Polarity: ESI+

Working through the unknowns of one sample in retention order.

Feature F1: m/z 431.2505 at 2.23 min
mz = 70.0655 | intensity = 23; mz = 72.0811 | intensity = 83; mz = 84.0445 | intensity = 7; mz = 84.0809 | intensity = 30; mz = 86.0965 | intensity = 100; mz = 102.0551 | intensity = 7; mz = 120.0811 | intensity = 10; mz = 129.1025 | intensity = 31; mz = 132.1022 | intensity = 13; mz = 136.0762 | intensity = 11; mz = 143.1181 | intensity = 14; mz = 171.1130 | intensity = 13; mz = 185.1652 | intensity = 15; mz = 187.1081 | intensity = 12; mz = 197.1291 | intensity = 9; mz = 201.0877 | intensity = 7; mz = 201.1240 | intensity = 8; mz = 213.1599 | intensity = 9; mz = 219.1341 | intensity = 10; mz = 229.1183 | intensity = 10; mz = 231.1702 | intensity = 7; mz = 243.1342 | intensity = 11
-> [M+H]+ of C19H34N4O7; a weak lead is CCC(C)C(N)C(=O)NC(C)C(=O)NC(C(=O)NC(CCC(=O)O)C(=O)O)C(C)C or something close to it.
Peak assignments: 243.1342 C11H19N2O4+ | 231.1702 C11H23N2O3+ | 229.1183 C10H17N2O4+ | 219.1341 C9H19N2O4+ | 213.1599 C11H21N2O2+ | 201.1240 C9H17N2O3+ | 201.0877 C8H13N2O4+ | 197.1291 C10H17N2O2+ | 187.1081 C8H15N2O3+ | 185.1652 C10H21N2O+ | 171.1130 C8H15N2O2+ | 143.1181 C7H15N2O+ | 136.0762 C8H10NO+ | 132.1022 C6H14NO2+ | 129.1025 C6H13N2O+ | 120.0811 C8H10N+ | 102.0551 C4H8NO2+ | 86.0965 C5H12N+ | 84.0809 C5H10N+ | 84.0445 C4H6NO+ | 72.0811 C4H10N+ | 70.0655 C4H8N+

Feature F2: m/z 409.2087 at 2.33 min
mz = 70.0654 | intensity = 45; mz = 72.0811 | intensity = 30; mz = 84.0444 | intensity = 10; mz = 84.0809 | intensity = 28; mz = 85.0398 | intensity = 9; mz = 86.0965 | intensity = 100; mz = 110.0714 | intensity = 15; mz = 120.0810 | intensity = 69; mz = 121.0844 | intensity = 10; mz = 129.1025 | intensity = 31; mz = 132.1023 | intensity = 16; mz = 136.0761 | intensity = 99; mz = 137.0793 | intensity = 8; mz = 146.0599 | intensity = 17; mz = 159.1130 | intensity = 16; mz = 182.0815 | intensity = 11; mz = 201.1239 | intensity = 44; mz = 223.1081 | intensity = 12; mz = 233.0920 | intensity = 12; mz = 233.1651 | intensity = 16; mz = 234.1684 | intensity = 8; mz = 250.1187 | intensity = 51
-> [M+H]+ of C19H28N4O6; a weak lead is Leu-Tyr-Asn, CC(C)CC(N)C(=O)NC(Cc1ccc(O)cc1)C(=O)NC(CC(N)=O)C(=O)O or something close to it. Likely class: Polypeptides.
Peak assignments: 250.1187 C12H16N3O3+ | 233.1651 C14H21N2O+ | 233.0920 C12H13N2O3+ | 223.1081 C11H15N2O3+ | 201.1239 C9H17N2O3+ | 182.0815 C9H12NO3+ | 159.1130 C7H15N2O2+ | 146.0599 C9H8NO+ | 136.0761 C8H10NO+ | 132.1023 C6H14NO2+ | 129.1025 C6H13N2O+ | 120.0810 C8H10N+ | 110.0714 C5H8N3+ | 86.0965 C5H12N+ | 85.0398 C3H5N2O+ | 84.0809 C5H10N+ | 84.0444 C4H6NO+ | 72.0811 C4H10N+ | 70.0654 C4H8N+

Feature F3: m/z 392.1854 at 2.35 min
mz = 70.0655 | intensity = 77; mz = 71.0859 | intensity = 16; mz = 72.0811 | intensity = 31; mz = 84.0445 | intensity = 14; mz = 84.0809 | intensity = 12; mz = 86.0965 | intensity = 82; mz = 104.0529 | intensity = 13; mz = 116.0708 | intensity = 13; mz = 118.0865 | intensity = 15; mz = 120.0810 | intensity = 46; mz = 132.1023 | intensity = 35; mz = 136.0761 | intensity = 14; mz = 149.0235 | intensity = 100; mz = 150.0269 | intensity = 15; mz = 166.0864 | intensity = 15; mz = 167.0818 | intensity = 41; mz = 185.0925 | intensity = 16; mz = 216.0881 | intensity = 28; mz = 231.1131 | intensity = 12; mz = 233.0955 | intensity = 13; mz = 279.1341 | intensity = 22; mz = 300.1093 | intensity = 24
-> Tentative composition C16H30N3O6S+. A better scan would help confirm this.
Peak assignments: 279.1341 C14H19N2O4+ | 233.0955 C9H17N2O3S+ | 231.1131 C13H15N2O2+ | 185.0925 C8H13N2O3+ | 167.0818 C8H11N2O2+ | 166.0864 C9H12NO2+ | 149.0235 C8H5O3+ | 136.0761 C8H10NO+ | 132.1023 C6H14NO2+ | 120.0810 C8H10N+ | 118.0865 C5H12NO2+ | 116.0708 C5H10NO2+ | 104.0529 C4H10NS+ | 86.0965 C5H12N+ | 84.0809 C5H10N+ | 84.0445 C4H6NO+ | 72.0811 C4H10N+ | 71.0859 C5H11+ | 70.0655 C4H8N+

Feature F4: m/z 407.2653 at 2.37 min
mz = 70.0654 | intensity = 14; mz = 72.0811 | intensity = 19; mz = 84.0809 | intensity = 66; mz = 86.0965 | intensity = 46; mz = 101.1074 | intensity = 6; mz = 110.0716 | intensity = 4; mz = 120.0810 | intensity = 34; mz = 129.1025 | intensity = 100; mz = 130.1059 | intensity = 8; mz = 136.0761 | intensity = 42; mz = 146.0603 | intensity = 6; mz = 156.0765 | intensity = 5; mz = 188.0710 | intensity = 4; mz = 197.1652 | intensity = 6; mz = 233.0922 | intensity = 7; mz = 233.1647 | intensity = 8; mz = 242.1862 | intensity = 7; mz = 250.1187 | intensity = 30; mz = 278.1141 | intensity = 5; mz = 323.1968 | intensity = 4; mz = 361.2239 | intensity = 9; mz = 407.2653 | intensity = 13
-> C21H35N4O4+; most likely C21H34N4O4 as [M+H]+. No structure assigned. Likely class: Polypeptides.
Peak assignments: 407.2653 C21H35N4O4+ precursor | 361.2239 C19H29N4O3+ | 323.1968 C17H27N2O4+ | 278.1141 C13H16N3O4+ | 250.1187 C12H16N3O3+ | 242.1862 C12H24N3O2+ | 233.1647 C14H21N2O+ | 233.0922 C12H13N2O3+ | 197.1652 C11H21N2O+ | 188.0710 C11H10NO2+ | 156.0765 C6H10N3O2+ | 146.0603 C9H8NO+ | 136.0761 C8H10NO+ | 129.1025 C6H13N2O+ | 120.0810 C8H10N+ | 110.0716 C5H8N3+ | 101.1074 C5H13N2+ | 86.0965 C5H12N+ | 84.0809 C5H10N+ | 72.0811 C4H10N+ | 70.0654 C4H8N+
Chance of each structure for C21H34N4O4 [M+H]+: Lys-Leu-Phe, CC(C)CC(NC(=O)C(N)CCCCN)C(=O)NC(Cc1ccccc1)C(=O)O 17% | Lys-Ile-Phe, CCC(C)C(NC(=O)C(N)CCCCN)C(=O)NC(Cc1ccccc1)C(=O)O 12% | Leu-Lys-Phe, CC(C)CC(N)C(=O)NC(CCCCN)C(=O)NC(Cc1ccccc1)C(=O)O 5% | something else 66%

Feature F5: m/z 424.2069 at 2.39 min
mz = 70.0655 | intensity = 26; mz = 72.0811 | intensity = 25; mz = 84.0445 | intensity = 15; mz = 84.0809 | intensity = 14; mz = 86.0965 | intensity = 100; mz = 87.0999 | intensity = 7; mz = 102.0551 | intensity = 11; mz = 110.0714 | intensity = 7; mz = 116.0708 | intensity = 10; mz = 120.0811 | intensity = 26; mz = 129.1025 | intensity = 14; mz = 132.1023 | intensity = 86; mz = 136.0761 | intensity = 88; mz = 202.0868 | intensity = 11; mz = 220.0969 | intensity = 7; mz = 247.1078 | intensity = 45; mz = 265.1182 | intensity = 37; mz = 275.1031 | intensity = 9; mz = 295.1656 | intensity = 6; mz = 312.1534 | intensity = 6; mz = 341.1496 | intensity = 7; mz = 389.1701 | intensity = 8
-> [M+H]+ of C20H29N3O7; a weak lead is Glu-Leu-Tyr, CC(C)CC(NC(=O)C(N)CCC(=O)O)C(=O)NC(Cc1ccc(O)cc1)C(=O)O or something close to it. Likely class: Polypeptides.
Peak assignments: 389.1701 C20H25N2O6+ | 341.1496 C19H21N2O4+ | 295.1656 C15H23N2O4+ | 275.1031 C14H15N2O4+ | 265.1182 C13H17N2O4+ | 247.1078 C13H15N2O3+ | 220.0969 C12H14NO3+ | 202.0868 C12H12NO2+ | 136.0761 C8H10NO+ | 132.1023 C6H14NO2+ | 129.1025 C6H13N2O+ | 120.0811 C8H10N+ | 116.0708 C5H10NO2+ | 110.0714 C5H8N3+ | 102.0551 C4H8NO2+ | 86.0965 C5H12N+ | 84.0809 C5H10N+ | 84.0445 C4H6NO+ | 72.0811 C4H10N+ | 70.0655 C4H8N+

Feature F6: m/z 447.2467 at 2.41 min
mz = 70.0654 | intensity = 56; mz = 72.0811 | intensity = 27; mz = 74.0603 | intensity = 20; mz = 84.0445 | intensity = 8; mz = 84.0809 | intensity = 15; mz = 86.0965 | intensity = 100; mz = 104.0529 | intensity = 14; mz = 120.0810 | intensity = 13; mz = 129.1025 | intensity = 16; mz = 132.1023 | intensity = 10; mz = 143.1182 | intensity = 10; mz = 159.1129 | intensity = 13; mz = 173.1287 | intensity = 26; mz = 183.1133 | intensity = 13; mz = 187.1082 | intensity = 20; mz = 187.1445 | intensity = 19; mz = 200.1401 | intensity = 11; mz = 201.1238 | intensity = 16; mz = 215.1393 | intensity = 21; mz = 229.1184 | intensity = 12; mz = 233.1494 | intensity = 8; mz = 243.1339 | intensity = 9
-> C19H35N4O8+; most likely C19H34N4O8 as [M+H]+. No structure assigned.
Peak assignments: 243.1339 C11H19N2O4+ | 233.1494 C10H21N2O4+ | 229.1184 C10H17N2O4+ | 215.1393 C10H19N2O3+ | 201.1238 C9H17N2O3+ | 200.1401 C9H18N3O2+ | 187.1445 C9H19N2O2+ | 187.1082 C8H15N2O3+ | 183.1133 C9H15N2O2+ | 173.1287 C8H17N2O2+ | 159.1129 C7H15N2O2+ | 143.1182 C7H15N2O+ | 132.1023 C6H14NO2+ | 129.1025 C6H13N2O+ | 120.0810 C8H10N+ | 86.0965 C5H12N+ | 84.0809 C5H10N+ | 84.0445 C4H6NO+ | 74.0603 C3H8NO+ | 72.0811 C4H10N+ | 70.0654 C4H8N+

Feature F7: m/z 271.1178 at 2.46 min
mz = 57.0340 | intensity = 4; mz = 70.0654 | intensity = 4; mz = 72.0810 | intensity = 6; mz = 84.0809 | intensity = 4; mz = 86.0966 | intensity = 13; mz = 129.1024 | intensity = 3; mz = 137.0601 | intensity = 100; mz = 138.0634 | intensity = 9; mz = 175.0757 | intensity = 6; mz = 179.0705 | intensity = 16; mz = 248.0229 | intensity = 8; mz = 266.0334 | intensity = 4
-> Low-mass fragments fit 137.0601 C8H9O2+, 86.0966 C5H12N+, 72.0810 C4H10N+.

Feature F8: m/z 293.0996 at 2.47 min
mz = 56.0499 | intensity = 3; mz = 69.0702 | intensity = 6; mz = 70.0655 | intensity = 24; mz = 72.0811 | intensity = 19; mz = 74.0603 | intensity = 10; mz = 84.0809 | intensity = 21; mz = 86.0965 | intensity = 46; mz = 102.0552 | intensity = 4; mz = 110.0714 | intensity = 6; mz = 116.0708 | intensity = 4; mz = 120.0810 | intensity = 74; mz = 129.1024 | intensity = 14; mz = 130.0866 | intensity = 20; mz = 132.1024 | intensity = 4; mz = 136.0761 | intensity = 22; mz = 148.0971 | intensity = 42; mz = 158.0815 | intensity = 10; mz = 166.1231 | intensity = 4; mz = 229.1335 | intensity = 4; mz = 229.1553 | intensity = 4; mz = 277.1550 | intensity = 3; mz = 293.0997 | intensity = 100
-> Low-mass fragments fit 158.0815 C7H12NO3+, 148.0971 C6H14NO3+, 136.0761 C8H10NO+, 132.1024 C6H14NO2+, 130.0866 C6H12NO2+, 129.1024 C6H13N2O+, 120.0810 C8H10N+, 116.0708 C5H10NO2+, 110.0714 C5H8N3+, 102.0552 C4H8NO2+, 86.0965 C5H12N+, 84.0809 C5H10N+, 74.0603 C3H8NO+, 72.0811 C4H10N+, 70.0655 C4H8N+, 69.0702 C5H9+. Commonly read as 136.0761 (tyrosine immonium), 120.0810 (phenylalanine immonium), 86.0965 (leucine or isoleucine immonium), though other structures fit.

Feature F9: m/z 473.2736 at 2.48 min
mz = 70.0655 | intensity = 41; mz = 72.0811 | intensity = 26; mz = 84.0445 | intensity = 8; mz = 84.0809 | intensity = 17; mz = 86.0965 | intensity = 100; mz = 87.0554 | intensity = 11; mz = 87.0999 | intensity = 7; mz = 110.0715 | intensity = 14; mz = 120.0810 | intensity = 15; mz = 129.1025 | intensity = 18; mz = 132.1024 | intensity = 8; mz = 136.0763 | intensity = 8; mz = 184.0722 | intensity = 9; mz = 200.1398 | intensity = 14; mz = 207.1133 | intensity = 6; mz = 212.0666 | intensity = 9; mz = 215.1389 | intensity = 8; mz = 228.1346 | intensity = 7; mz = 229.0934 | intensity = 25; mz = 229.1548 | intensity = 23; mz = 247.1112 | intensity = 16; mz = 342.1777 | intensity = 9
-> C20H37N6O7+; most likely C20H36N6O7 as [M+H]+. No structure assigned.
Peak assignments: 342.1777 C14H24N5O5+ | 229.1548 C11H21N2O3+ | 229.0934 C8H13N4O4+ | 228.1346 C10H18N3O3+ | 215.1389 C10H19N2O3+ | 212.0666 C8H10N3O4+ | 207.1133 C11H15N2O2+ | 200.1398 C9H18N3O2+ | 184.0722 C7H10N3O3+ | 136.0763 C8H10NO+ | 132.1024 C6H14NO2+ | 129.1025 C6H13N2O+ | 120.0810 C8H10N+ | 110.0715 C5H8N3+ | 87.0554 C3H7N2O+ | 86.0965 C5H12N+ | 84.0809 C5H10N+ | 84.0445 C4H6NO+ | 72.0811 C4H10N+ | 70.0655 C4H8N+

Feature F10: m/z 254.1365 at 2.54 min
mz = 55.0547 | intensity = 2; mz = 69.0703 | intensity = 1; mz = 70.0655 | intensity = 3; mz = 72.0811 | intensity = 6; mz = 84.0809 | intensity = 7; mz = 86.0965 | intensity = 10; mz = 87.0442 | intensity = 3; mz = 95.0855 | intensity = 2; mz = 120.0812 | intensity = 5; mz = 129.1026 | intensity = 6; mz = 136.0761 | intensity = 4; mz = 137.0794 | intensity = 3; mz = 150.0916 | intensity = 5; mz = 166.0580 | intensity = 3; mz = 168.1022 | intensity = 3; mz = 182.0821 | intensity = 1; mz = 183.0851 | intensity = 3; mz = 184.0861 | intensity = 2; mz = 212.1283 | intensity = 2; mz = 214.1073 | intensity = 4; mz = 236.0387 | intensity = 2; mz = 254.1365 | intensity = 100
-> C11H21NNaO4+; most likely C11H21NO4 as [M+Na]+. No structure assigned. Another ion of the same compound would help confirm this.
Peak assignments: 254.1365 C11H21NNaO4+ precursor | 212.1283 C11H18NO3+ | 168.1022 C9H14NO2+ | 150.0916 C9H12NO+ | 136.0761 C8H10NO+ | 120.0812 C8H10N+ | 95.0855 C7H11+ | 87.0442 C4H7O2+ | 86.0965 C5H12N+ | 84.0809 C5H10N+ | 72.0811 C4H10N+ | 70.0655 C4H8N+ | 69.0703 C5H9+ | 55.0547 C4H7+

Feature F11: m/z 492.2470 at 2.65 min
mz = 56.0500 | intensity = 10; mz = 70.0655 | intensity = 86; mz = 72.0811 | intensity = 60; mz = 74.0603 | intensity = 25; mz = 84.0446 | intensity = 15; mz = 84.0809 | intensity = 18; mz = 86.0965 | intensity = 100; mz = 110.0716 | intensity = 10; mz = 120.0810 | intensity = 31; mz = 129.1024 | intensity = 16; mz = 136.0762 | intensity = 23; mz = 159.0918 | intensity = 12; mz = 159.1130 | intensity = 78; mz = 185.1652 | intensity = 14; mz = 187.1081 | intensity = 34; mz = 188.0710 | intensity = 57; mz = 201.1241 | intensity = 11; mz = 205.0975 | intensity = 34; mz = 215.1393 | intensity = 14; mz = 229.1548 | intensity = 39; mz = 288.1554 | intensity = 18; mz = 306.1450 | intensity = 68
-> C23H34N5O7+; most likely C23H33N5O7 as [M+H]+. No structure assigned.
Peak assignments: 306.1450 C15H20N3O4+ | 288.1554 C12H22N3O5+ | 229.1548 C11H21N2O3+ | 215.1393 C10H19N2O3+ | 205.0975 C11H13N2O2+ | 201.1241 C9H17N2O3+ | 188.0710 C11H10NO2+ | 187.1081 C8H15N2O3+ | 185.1652 C10H21N2O+ | 159.1130 C7H15N2O2+ | 159.0918 C10H11N2+ | 136.0762 C8H10NO+ | 129.1024 C6H13N2O+ | 120.0810 C8H10N+ | 110.0716 C5H8N3+ | 86.0965 C5H12N+ | 84.0809 C5H10N+ | 84.0446 C4H6NO+ | 74.0603 C3H8NO+ | 72.0811 C4H10N+ | 70.0655 C4H8N+ | 56.0500 C3H6N+
Chance of each structure for C23H33N5O7 [M+H]+: CC(C)C(NC(=O)C(N)CO)C(=O)NC(C(=O)NC(Cc1c[nH]c2ccccc12)C(=O)O)C(C)O (in silico) 20% | something else 80%

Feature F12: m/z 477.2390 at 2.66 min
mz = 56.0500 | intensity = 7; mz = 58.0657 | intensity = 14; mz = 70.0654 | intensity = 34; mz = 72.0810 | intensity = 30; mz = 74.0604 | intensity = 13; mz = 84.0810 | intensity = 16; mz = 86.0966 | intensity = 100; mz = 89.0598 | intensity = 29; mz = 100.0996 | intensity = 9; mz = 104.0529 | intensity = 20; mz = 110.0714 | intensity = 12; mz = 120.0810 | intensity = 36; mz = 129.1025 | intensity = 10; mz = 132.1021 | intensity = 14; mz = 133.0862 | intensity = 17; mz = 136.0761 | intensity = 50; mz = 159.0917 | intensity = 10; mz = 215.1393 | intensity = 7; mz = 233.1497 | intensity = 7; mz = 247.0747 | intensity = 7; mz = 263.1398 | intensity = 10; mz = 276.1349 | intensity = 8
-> Low-mass fragments fit 159.0917 C10H11N2+, 136.0761 C8H10NO+, 133.0862 C6H13O3+, 132.1021 C6H14NO2+, 129.1025 C6H13N2O+, 120.0810 C8H10N+, 110.0714 C5H8N3+, 89.0598 C4H9O2+, 86.0966 C5H12N+, 84.0810 C5H10N+, 74.0604 C3H8NO+, 72.0810 C4H10N+, 70.0654 C4H8N+, 58.0657 C3H8N+, 56.0500 C3H6N+. Commonly read as 136.0761 (tyrosine immonium), 133.0862 (polyethylene glycol unit), 120.0810 (phenylalanine immonium), though other structures fit.

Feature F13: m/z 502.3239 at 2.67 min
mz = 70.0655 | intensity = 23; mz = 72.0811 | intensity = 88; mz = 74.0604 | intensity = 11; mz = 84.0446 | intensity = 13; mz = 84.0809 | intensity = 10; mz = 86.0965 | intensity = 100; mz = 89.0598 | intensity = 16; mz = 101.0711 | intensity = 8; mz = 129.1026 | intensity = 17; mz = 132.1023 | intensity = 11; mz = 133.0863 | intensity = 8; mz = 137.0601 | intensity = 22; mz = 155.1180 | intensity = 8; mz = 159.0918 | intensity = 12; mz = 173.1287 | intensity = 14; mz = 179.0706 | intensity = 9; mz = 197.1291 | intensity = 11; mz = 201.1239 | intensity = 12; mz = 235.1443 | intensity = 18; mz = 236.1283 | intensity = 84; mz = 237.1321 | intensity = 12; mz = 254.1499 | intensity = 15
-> C23H44N5O7+; most likely C23H43N5O7 as [M+H]+. No structure assigned. A better scan would help confirm this.
Peak assignments: 254.1499 C12H20N3O3+ | 236.1283 C13H18NO3+ | 235.1443 C13H19N2O2+ | 201.1239 C9H17N2O3+ | 197.1291 C10H17N2O2+ | 179.0706 C10H11O3+ | 173.1287 C8H17N2O2+ | 159.0918 C10H11N2+ | 155.1180 C8H15N2O+ | 137.0601 C8H9O2+ | 133.0863 C6H13O3+ | 132.1023 C6H14NO2+ | 129.1026 C6H13N2O+ | 101.0711 C4H9N2O+ | 89.0598 C4H9O2+ | 86.0965 C5H12N+ | 84.0809 C5H10N+ | 84.0446 C4H6NO+ | 74.0604 C3H8NO+ | 72.0811 C4H10N+ | 70.0655 C4H8N+

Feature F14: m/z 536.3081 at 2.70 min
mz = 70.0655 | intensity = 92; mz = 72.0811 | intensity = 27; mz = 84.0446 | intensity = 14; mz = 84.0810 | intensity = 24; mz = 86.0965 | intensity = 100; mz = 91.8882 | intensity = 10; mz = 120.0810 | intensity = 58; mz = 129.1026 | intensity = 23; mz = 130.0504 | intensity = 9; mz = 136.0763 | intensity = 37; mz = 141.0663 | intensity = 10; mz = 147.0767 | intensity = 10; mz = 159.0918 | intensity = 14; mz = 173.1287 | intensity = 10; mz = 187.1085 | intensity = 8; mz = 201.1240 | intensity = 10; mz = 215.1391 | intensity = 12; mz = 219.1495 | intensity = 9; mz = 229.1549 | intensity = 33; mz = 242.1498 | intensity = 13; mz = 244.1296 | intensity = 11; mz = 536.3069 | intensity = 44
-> Tentative composition C26H42N5O7+. The call may need more than this one scan.
Peak assignments: 536.3069 C26H42N5O7+ precursor | 244.1296 C10H18N3O4+ | 242.1498 C11H20N3O3+ | 229.1549 C11H21N2O3+ | 219.1495 C13H19N2O+ | 215.1391 C10H19N2O3+ | 201.1240 C9H17N2O3+ | 187.1085 C8H15N2O3+ | 173.1287 C8H17N2O2+ | 159.0918 C10H11N2+ | 147.0767 C5H11N2O3+ | 141.0663 C6H9N2O2+ | 136.0763 C8H10NO+ | 130.0504 C5H8NO3+ | 129.1026 C6H13N2O+ | 120.0810 C8H10N+ | 86.0965 C5H12N+ | 84.0810 C5H10N+ | 84.0446 C4H6NO+ | 72.0811 C4H10N+ | 70.0655 C4H8N+
Chance of each structure for C26H41N5O7 [M+H]+: CCC(C)C(N)C(=O)NC(CCC(=O)O)C(=O)NC(CCCCN)C(=O)NC(Cc1ccccc1)C(=O)O (in silico) 11% | something else 89%

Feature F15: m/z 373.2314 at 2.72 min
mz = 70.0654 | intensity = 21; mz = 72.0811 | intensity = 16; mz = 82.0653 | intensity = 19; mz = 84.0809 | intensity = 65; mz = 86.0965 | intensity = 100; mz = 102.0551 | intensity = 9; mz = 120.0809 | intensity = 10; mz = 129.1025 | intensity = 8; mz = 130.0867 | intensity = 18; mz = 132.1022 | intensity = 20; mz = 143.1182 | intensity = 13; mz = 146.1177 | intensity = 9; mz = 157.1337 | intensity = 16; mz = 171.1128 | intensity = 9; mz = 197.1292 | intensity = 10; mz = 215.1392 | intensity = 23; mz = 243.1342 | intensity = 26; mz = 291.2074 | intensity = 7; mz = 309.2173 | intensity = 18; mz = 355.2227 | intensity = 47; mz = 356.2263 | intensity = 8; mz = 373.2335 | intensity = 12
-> Low-mass fragments fit 171.1128 C8H15N2O2+, 157.1337 C8H17N2O+, 146.1177 C7H16NO2+, 143.1182 C7H15N2O+, 132.1022 C6H14NO2+, 130.0867 C6H12NO2+, 129.1025 C6H13N2O+, 120.0809 C8H10N+, 102.0551 C4H8NO2+, 86.0965 C5H12N+, 84.0809 C5H10N+, 82.0653 C5H8N+, 72.0811 C4H10N+, 70.0654 C4H8N+. Commonly read as 86.0965 (leucine or isoleucine immonium), 84.0809 (lysine or pipecolate immonium), 70.0654 (proline immonium), though other structures fit.

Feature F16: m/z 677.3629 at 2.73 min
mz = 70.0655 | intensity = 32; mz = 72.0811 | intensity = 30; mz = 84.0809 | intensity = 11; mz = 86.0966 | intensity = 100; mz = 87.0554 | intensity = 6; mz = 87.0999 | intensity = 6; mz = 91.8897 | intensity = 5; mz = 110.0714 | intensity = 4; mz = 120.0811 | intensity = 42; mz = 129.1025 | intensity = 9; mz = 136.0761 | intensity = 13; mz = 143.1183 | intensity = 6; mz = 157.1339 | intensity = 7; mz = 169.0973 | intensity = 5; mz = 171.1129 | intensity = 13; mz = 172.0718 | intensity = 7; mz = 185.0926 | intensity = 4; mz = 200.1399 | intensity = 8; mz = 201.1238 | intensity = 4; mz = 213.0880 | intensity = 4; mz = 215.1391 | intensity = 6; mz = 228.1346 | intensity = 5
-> Low-mass fragments fit 172.0718 C6H10N3O3+, 171.1129 C8H15N2O2+, 157.1339 C8H17N2O+, 143.1183 C7H15N2O+, 136.0761 C8H10NO+, 129.1025 C6H13N2O+, 120.0811 C8H10N+, 87.0554 C3H7N2O+, 86.0966 C5H12N+, 84.0809 C5H10N+, 72.0811 C4H10N+, 70.0655 C4H8N+. Commonly read as 120.0811 (phenylalanine immonium), 86.0966 (leucine or isoleucine immonium), 70.0655 (proline immonium), though other structures fit.

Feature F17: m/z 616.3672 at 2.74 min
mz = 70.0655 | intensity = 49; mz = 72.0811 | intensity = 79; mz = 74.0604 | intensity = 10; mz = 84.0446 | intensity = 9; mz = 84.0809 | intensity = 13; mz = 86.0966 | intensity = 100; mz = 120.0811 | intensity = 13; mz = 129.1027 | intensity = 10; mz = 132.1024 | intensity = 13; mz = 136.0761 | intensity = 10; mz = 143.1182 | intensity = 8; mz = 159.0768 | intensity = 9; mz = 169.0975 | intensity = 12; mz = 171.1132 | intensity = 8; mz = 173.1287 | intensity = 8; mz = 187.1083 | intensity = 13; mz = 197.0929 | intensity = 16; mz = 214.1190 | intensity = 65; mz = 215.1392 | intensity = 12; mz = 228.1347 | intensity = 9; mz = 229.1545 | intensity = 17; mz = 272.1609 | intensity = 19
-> Low-mass fragments fit 173.1287 C8H17N2O2+, 171.1132 C8H15N2O2+, 169.0975 C8H13N2O2+, 159.0768 C6H11N2O3+, 143.1182 C7H15N2O+, 136.0761 C8H10NO+, 132.1024 C6H14NO2+, 129.1027 C6H13N2O+, 120.0811 C8H10N+, 86.0966 C5H12N+, 84.0809 C5H10N+, 84.0446 C4H6NO+, 74.0604 C3H8NO+, 72.0811 C4H10N+, 70.0655 C4H8N+. Commonly read as 86.0966 (leucine or isoleucine immonium), 70.0655 (proline immonium), though other structures fit.

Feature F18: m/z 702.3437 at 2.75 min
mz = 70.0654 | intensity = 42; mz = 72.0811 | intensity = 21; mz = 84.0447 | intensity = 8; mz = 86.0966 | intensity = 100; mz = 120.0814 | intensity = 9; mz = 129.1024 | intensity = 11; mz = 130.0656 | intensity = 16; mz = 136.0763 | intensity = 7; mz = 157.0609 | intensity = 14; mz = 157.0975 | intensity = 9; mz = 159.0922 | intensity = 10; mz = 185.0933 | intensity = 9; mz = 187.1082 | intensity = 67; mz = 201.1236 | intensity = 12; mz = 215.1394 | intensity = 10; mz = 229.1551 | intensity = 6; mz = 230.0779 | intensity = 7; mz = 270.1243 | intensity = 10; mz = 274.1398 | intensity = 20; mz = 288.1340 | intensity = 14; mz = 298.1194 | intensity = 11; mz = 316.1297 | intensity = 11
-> Candidate ion formulas, none certain: C32H52N3O14+ (score 0.18, explains 96%). Low-mass fragments fit 159.0922 C10H11N2+, 157.0975 C7H13N2O2+, 157.0609 C6H9N2O3+, 136.0763 C8H10NO+, 130.0656 C9H8N+, 129.1024 C6H13N2O+, 120.0814 C8H10N+, 86.0966 C5H12N+, 84.0447 C4H6NO+, 72.0811 C4H10N+, 70.0654 C4H8N+. Commonly read as 130.0656 (indole methylene), 86.0966 (leucine or isoleucine immonium), 70.0654 (proline immonium), though other structures fit.

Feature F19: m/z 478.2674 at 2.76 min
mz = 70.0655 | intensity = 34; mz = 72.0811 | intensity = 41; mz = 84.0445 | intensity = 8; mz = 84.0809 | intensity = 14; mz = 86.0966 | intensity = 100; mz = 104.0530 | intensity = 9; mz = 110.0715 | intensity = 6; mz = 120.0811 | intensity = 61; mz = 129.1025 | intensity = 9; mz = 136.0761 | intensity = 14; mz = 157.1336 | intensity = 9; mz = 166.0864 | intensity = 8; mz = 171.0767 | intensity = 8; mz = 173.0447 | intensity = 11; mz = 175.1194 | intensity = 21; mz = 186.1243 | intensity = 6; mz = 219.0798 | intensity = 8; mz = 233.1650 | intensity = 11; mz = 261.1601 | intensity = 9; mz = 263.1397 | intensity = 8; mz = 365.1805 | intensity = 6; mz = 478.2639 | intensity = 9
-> Low-mass fragments fit 173.0447 C7H9O5+, 171.0767 C7H11N2O3+, 157.1336 C8H17N2O+, 136.0761 C8H10NO+, 129.1025 C6H13N2O+, 120.0811 C8H10N+, 110.0715 C5H8N3+, 86.0966 C5H12N+, 84.0809 C5H10N+, 84.0445 C4H6NO+, 72.0811 C4H10N+, 70.0655 C4H8N+. Commonly read as 120.0811 (phenylalanine immonium), 86.0966 (leucine or isoleucine immonium), 70.0655 (proline immonium), though other structures fit.

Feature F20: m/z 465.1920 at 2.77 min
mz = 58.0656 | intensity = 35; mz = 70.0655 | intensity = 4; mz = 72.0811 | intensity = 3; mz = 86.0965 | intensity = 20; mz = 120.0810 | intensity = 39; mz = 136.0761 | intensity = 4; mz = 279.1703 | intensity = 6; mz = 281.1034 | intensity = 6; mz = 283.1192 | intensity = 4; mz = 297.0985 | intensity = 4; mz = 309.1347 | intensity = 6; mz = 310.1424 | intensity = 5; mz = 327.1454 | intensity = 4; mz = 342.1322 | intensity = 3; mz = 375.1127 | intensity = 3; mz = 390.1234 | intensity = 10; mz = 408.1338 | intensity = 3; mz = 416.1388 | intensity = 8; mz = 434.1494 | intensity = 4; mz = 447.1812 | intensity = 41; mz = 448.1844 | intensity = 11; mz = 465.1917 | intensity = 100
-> [M+H]+ of C20H28N6O5S; a weak lead is CCOc1ccc(S(=O)(=O)NCCNC)cc1-c1nc2c(CCCO)nn(C)c2c(=O)[nH]1 or something close to it.
Peak assignments: 465.1917 C20H29N6O5S+ precursor | 447.1812 C20H27N6O4S+ | 434.1494 C19H24N5O5S+ | 416.1388 C19H22N5O4S+ | 408.1338 C17H22N5O5S+ | 390.1234 C17H20N5O4S+ | 375.1127 C17H19N4O4S+ | 279.1703 C15H23N2O3+ | 136.0761 C8H10NO+ | 120.0810 C8H10N+ | 86.0965 C5H12N+ | 72.0811 C4H10N+ | 70.0655 C4H8N+ | 58.0656 C3H8N+

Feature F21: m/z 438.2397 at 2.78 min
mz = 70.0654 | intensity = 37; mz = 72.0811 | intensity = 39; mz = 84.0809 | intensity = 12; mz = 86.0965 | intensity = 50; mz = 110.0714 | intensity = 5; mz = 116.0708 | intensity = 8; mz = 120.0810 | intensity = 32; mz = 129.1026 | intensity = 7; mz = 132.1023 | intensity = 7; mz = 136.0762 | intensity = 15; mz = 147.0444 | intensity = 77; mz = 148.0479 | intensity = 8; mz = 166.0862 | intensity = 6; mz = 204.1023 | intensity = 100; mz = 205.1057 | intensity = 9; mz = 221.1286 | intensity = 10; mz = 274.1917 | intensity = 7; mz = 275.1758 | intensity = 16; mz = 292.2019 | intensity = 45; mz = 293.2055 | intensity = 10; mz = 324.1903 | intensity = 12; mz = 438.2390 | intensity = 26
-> [M+H]+ of C25H31N3O4; best candidate, uncertain: Dicoumaroyl Spermidine, O=C(C=Cc1ccc(O)cc1)NCCCCNCCCNC(=O)C=Cc1ccc(O)cc1.
Peak assignments: 438.2390 C25H32N3O4+ precursor | 292.2019 C16H26N3O2+ | 275.1758 C16H23N2O2+ | 274.1917 C16H24N3O+ | 221.1286 C12H17N2O2+ | 204.1023 C12H14NO2+ | 166.0862 C9H12NO2+ | 147.0444 C9H7O2+ | 136.0762 C8H10NO+ | 132.1023 C6H14NO2+ | 129.1026 C6H13N2O+ | 120.0810 C8H10N+ | 116.0708 C5H10NO2+ | 110.0714 C5H8N3+ | 86.0965 C5H12N+ | 84.0809 C5H10N+ | 72.0811 C4H10N+ | 70.0654 C4H8N+
Chance of each structure for C25H31N3O4 [M+H]+: Dicoumaroyl Spermidine, O=C(C=Cc1ccc(O)cc1)NCCCCNCCCNC(=O)C=Cc1ccc(O)cc1 65% | O=C1CC(c2ccc(O)cc2)NCCCN(C(=O)C=Cc2ccc(O)cc2)CCCCN1 5% | NCCCNCCCCN(C(=O)C=Cc1ccc(O)cc1)C(=O)C=Cc1ccc(O)cc1 3% | something else 27%

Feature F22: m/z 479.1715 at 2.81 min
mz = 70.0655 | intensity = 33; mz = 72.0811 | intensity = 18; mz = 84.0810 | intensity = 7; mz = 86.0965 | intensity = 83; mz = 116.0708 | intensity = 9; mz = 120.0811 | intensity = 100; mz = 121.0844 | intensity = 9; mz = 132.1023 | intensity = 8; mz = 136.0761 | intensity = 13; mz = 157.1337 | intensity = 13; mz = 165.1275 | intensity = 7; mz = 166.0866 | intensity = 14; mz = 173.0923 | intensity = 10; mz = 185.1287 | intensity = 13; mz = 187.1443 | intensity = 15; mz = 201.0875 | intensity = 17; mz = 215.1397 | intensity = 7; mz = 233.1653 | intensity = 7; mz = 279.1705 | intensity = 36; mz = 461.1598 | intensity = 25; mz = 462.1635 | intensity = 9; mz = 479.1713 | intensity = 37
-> Candidate ion formulas, none certain: C20H27N6O6S+ (score 0.16, explains 96%). Low-mass fragments fit 173.0923 C7H13N2O3+, 166.0866 C9H12NO2+, 165.1275 C11H17O+, 157.1337 C8H17N2O+, 136.0761 C8H10NO+, 132.1023 C6H14NO2+, 120.0811 C8H10N+, 116.0708 C5H10NO2+, 86.0965 C5H12N+, 84.0810 C5H10N+, 72.0811 C4H10N+, 70.0655 C4H8N+. Commonly read as 120.0811 (phenylalanine immonium), 86.0965 (leucine or isoleucine immonium), 70.0655 (proline immonium), though other structures fit.
